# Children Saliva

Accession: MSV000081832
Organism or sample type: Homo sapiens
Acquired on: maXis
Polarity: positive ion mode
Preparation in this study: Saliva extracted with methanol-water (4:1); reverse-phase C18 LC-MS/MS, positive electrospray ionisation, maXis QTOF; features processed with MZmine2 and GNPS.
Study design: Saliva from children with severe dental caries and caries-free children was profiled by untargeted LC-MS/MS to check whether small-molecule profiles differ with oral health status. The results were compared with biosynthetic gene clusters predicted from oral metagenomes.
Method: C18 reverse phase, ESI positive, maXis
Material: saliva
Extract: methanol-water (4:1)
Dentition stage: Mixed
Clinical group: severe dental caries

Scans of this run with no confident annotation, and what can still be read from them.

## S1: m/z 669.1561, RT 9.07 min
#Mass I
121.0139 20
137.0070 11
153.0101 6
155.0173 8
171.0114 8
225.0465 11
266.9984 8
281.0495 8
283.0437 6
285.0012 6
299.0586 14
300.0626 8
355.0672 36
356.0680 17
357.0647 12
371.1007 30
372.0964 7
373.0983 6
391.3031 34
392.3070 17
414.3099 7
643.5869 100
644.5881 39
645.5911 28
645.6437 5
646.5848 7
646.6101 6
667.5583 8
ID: Likely siloxane background ion. A better scan would help confirm this. Estimated probability 0.93.

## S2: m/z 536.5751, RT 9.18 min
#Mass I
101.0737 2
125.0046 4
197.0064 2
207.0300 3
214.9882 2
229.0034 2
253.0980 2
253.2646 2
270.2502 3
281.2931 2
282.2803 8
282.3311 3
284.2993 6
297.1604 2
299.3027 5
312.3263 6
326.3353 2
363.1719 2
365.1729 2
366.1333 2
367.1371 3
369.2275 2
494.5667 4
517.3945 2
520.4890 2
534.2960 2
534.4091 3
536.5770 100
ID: Tentative composition C36H74NO+.

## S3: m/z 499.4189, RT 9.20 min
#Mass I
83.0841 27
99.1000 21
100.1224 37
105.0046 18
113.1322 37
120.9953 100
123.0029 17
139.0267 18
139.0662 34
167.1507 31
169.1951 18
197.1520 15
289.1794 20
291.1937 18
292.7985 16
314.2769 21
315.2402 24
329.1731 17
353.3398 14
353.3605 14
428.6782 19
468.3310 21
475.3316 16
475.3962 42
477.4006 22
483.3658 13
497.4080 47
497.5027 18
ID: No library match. Formula: undetermined. Mass differences fit C6H10O4 to 353.3605. Small ions: 169.1951 C12H25+, 113.1322 C8H17+.

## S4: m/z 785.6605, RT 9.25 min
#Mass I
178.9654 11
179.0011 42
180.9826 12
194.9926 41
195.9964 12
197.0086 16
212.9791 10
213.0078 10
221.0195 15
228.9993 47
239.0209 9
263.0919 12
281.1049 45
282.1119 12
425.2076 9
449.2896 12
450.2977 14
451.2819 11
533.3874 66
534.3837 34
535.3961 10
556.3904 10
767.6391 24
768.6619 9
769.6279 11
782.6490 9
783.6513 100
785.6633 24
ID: Tentative composition C50H89O6+. A better scan would help confirm this.

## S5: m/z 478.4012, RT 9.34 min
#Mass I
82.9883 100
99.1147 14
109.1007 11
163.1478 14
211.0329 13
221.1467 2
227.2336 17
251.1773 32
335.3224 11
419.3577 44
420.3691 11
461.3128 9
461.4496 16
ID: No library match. Formula: undetermined. Small ions: 163.1478 C12H19+, 109.1007 C8H13+.

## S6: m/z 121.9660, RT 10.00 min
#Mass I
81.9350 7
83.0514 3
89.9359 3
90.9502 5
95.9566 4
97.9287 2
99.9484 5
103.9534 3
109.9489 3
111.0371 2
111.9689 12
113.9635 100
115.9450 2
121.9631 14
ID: Likely inorganic or metal-containing ion. Estimated probability 0.80.
